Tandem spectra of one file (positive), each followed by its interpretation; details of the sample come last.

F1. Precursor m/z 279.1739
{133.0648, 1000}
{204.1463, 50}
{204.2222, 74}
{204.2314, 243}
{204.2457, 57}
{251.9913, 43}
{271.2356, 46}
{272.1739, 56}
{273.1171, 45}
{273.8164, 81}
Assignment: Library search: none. Formula: undetermined. Observed at 28.6 min.

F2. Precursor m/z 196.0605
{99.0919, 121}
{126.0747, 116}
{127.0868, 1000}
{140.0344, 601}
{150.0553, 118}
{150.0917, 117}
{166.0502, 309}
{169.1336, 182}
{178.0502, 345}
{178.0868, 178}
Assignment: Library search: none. Formula: undetermined. Low-mass fragments fit 140.0344 C6H6NO3+. Observed at 1.2 min.

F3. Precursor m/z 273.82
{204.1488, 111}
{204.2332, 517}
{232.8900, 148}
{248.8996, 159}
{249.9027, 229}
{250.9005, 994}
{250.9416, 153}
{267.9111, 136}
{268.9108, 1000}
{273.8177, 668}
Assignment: Likely inorganic or metal-containing ion. (p = 0.65). Observed at 37.9 min.

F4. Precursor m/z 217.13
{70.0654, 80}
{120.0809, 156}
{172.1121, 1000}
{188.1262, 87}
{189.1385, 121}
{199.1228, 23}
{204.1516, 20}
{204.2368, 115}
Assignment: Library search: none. Formula: undetermined. Low-mass fragments fit 120.0809 C8H10N+, 70.0654 C4H8N+. Observed at 6.6 min.

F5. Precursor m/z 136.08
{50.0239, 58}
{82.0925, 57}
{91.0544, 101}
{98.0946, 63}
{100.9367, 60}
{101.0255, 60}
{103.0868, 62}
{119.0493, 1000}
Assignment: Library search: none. Formula: undetermined. Observed at 3.6 min.

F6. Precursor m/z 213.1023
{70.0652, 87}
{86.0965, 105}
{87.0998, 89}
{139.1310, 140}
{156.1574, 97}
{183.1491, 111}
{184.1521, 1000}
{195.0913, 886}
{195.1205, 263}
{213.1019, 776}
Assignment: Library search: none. Formula: undetermined. Observed at 6.3 min.

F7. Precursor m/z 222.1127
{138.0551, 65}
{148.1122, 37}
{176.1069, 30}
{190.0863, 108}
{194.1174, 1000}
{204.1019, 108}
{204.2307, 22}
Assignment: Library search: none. Formula: undetermined. Low-mass fragments fit 138.0551 C7H8NO2+. Observed at 10.3 min.

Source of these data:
Study organism: Bacteria
Mass spectrometer: LTQ Orbitrap
Strain: isolate KP082
Medium: ISP-2 broth with sea salt
Material: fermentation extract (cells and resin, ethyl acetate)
Method: LTQ Orbitrap positive mode
Data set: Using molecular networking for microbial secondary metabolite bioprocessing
Keywords: Actinomycetes, Bacillus
